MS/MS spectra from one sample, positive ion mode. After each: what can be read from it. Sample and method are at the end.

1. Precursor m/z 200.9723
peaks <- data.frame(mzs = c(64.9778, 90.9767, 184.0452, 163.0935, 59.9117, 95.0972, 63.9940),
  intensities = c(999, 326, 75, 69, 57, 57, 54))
Likely inorganic or metal-containing ion. This scan alone may not settle the call. (p = 0.78). Eluted at 13.8 min.

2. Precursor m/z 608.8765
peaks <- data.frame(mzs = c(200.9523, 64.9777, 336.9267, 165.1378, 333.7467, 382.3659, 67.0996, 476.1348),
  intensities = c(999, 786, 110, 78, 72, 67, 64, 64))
Likely inorganic or metal-containing ion. (p = 0.80). Eluted at 13.8 min.

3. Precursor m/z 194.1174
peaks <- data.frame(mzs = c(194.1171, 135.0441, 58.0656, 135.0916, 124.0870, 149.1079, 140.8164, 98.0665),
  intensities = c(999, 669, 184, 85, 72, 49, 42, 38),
  label = c("C11H16NO2+ precursor", "C8H7O2+", "C3H8N+", NA, NA, NA, NA, NA))
Tentatively (4-carboxyphenyl)methyl-trimethylazanium, C[N+](C)(C)Cc1ccc(C(=O)O)cc1 (C11H16NO2, [M]+). (p = 0.55). Eluted at 13.8 min.
Structure candidates for C11H16NO2 [M]+, most likely first: (4-carboxyphenyl)methyl-trimethylazanium, C[N+](C)(C)Cc1ccc(C(=O)O)cc1, p=55%; (3-carboxyphenyl)methyl-trimethylazanium, C[N+](C)(C)Cc1cccc(C(=O)O)c1, p=6%; not listed, p=39%

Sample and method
Mass spectrometer: Q Exactive
Method: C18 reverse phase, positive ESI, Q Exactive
Run type: blank
Data set: SD Zoo - Rhino fecal samples 2019
Accession: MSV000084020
